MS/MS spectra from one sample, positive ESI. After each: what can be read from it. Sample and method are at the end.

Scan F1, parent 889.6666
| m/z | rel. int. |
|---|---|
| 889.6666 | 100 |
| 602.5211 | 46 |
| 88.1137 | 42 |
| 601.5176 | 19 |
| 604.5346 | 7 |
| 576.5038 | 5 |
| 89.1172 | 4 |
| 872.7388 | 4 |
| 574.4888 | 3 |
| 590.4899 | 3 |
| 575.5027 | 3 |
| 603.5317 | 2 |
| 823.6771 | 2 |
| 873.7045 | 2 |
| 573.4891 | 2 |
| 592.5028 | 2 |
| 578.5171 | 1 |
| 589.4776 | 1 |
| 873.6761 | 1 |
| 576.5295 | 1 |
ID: Best ion formula, uncertain: C55H94KO6+. Eluted at 9.8 min.
Assigned peaks: 889.6666 precursor; 604.5346 C41H73K+•; 602.5211 C41H71K+•; 601.5176 C39H69O4+; 576.5038 C39H69K+•; 575.5027 C37H67O4+

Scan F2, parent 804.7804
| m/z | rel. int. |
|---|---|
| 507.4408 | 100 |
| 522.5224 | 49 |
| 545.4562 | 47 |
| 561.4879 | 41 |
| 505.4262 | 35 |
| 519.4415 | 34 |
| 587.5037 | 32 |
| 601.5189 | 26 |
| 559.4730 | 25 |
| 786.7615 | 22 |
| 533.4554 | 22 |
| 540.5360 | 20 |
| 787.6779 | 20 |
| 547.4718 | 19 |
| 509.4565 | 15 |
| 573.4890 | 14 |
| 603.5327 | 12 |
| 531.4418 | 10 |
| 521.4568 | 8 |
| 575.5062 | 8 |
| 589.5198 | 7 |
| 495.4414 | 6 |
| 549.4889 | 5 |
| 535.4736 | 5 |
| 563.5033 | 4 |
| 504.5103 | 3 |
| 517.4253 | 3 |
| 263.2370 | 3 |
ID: Best ion formula, uncertain: C52H102NO4+. Eluted at 9.7 min.

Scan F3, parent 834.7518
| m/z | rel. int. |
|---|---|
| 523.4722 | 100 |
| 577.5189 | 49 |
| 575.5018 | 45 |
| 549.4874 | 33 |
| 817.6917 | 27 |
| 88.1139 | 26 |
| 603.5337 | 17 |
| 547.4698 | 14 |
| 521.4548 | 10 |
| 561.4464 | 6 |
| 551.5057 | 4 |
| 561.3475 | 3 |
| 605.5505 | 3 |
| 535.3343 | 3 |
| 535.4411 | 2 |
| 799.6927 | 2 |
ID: Best ion formula, uncertain: C52H100NO6+. Confidence 0.63. Eluted at 9.6 min.
Assigned peaks: 603.5337 C39H71O4+; 577.5189 C37H69O4+; 575.5018 C37H67O4+; 549.4874 C35H65O4+; 523.4722 C33H63O4+; 521.4548 C33H61O4+

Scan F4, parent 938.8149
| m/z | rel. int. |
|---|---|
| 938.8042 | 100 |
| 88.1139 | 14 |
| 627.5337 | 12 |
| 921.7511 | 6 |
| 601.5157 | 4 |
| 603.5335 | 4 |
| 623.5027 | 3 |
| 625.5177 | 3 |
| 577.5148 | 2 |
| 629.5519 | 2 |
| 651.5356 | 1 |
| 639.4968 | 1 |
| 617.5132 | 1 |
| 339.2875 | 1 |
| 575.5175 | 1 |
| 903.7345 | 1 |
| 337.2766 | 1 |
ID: Ion formula C60H108NO6+; adduct and structure open. Eluted at 9.8 min.

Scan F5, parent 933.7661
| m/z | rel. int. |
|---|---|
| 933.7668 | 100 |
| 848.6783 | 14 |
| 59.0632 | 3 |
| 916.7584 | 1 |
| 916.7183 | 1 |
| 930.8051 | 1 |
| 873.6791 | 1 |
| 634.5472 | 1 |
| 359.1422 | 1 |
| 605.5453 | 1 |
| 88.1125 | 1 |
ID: Best ion formula, uncertain: C59H101N2O6+. Another ion of the same compound would help confirm this. Confidence 0.72. Eluted at 9.7 min.
Assigned peaks: 933.7668 precursor; 848.6783 C54H90NO6+; 359.1422 C27H19O+

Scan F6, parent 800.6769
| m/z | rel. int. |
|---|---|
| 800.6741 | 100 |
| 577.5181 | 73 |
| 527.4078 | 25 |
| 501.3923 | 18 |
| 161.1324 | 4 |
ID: Best ion formula, uncertain: C50H90NO6+. Eluted at 9.6 min.
Assigned peaks: 800.6741 precursor; 577.5181 C37H69O4+; 527.4078 C34H55O4+; 501.3923 C32H53O4+; 161.1324 C12H17+

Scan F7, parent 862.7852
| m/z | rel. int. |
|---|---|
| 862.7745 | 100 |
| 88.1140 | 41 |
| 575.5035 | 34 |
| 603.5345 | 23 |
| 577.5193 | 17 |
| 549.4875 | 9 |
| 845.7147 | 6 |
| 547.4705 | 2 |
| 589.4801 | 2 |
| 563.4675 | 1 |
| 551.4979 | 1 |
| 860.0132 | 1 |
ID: Ion formula C54H104NO6+; adduct and structure open. Class: Glycerolipids. Confidence 0.98. Eluted at 9.8 min.
Assigned peaks: 603.5345 C39H71O4+; 577.5193 C37H69O4+; 575.5035 C37H67O4+; 549.4875 C35H65O4+; 547.4705 C35H63O4+

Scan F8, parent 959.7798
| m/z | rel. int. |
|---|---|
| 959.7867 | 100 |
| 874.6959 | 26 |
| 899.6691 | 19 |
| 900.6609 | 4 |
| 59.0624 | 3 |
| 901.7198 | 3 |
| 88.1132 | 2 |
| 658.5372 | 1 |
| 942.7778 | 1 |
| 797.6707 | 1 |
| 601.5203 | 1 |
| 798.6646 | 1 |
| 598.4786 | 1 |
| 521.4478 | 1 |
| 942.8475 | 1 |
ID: Best ion formula, uncertain: C61H103N2O6+. Another ion of the same compound would help confirm this. Confidence 0.75. Eluted at 9.8 min.
Assigned peaks: 959.7867 precursor; 901.7198 C58H95NO6+•; 874.6959 C56H92NO6+; 88.1132 C5H14N+

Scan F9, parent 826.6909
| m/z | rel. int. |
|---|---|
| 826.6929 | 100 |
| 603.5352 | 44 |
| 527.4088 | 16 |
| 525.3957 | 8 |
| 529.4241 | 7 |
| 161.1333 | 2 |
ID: Best ion formula, uncertain: C52H92NO6+. Eluted at 9.7 min.
Assigned peaks: 826.6929 precursor; 603.5352 C39H71O4+; 529.4241 C34H57O4+; 527.4088 C34H55O4+; 525.3957 C34H53O4+; 161.1333 C12H17+

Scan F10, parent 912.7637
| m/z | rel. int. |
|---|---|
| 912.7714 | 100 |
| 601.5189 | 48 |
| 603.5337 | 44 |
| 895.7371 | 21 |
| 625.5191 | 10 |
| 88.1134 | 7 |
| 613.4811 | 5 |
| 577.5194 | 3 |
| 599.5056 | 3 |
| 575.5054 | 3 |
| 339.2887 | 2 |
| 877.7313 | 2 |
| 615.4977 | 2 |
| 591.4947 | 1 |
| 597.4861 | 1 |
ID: Best ion formula, uncertain: C57H102NO7+. Eluted at 9.8 min.
Assigned peaks: 912.7714 precursor; 895.7371 C57H99O7+; 877.7313 C57H97O6+; 625.5191 C41H69O4+; 613.4811 C39H65O5+; 603.5337 C39H71O4+; 601.5189 C39H69O4+; 599.5056 C39H67O4+; 577.5194 C37H69O4+; 575.5054 C37H67O4+; 339.2887 C21H39O3+

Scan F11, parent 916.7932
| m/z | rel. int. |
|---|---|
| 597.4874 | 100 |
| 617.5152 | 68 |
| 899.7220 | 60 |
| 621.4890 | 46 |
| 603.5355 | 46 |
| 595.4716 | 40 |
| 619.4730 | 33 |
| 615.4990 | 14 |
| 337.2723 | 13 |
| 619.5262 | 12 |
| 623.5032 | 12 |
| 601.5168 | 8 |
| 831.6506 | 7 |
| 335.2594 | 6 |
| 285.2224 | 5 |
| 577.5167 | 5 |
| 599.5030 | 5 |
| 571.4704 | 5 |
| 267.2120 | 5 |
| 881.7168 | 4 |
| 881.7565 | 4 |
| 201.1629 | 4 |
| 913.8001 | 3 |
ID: Ion formula C57H106NO7+; adduct and structure open. Eluted at 9.6 min.

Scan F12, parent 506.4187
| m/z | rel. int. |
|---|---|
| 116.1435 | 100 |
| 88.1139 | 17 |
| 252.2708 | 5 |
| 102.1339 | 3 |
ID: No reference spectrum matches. Ranked ion formulas (unconfirmed): C31H56NO4+ 0.21. By mass alone: 116.1435 C7H18N+. Eluted at 9.8 min.

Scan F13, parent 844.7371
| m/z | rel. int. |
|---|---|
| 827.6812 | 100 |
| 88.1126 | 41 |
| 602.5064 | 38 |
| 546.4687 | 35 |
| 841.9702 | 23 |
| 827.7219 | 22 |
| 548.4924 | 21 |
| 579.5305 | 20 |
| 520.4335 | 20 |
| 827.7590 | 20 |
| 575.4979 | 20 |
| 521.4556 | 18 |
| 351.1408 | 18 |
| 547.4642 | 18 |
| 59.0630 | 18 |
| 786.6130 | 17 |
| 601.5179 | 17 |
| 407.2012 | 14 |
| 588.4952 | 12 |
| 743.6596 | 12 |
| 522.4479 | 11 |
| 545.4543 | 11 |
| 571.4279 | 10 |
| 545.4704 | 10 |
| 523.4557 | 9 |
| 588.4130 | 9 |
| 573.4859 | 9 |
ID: Best ion formula, uncertain: C53H98NO6+. Eluted at 9.6 min.

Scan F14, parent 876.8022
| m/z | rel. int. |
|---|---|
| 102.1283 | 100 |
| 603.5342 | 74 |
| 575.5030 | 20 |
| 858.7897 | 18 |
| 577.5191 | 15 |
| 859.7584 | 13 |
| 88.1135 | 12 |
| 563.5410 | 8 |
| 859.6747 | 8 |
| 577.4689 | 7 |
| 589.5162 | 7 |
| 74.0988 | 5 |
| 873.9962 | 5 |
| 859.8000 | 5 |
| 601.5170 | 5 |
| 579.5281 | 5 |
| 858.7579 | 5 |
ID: Best ion formula, uncertain: C55H106NO6+. Confidence 0.87. Eluted at 9.9 min.
Assigned peaks: 858.7897 C55H104NO5+; 603.5342 C39H71O4+; 577.5191 C37H69O4+; 575.5030 C37H67O4+; 563.5410 C37H71O3+

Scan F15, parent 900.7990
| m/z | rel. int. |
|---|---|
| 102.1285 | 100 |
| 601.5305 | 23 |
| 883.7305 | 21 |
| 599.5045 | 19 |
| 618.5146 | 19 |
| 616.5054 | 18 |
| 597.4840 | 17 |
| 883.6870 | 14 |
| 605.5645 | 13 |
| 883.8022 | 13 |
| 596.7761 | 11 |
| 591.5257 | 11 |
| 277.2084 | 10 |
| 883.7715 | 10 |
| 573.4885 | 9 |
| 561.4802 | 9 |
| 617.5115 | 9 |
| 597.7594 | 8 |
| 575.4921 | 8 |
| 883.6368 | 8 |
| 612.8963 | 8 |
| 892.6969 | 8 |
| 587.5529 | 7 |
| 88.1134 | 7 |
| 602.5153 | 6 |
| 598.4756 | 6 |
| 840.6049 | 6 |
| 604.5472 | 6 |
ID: Best ion formula, uncertain: C57H106NO6+. Confidence 0.83. Eluted at 9.7 min.
Assigned peaks: 883.8022 C57H105NO5+•; 883.7715 C57H103O6+; 616.5054 C39H68O5+•; 602.5153 C38H68NO4+; 599.5045 C39H67O4+; 591.5257 C37H69NO4+•; 573.4885 C37H65O4+

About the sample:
Species: Homo sapiens
Study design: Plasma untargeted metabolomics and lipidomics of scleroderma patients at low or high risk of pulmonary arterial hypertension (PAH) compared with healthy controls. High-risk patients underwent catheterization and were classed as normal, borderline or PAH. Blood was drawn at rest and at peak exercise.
Material: plasma
Treatment: peak exercise
Clinical group: healthy control
Method: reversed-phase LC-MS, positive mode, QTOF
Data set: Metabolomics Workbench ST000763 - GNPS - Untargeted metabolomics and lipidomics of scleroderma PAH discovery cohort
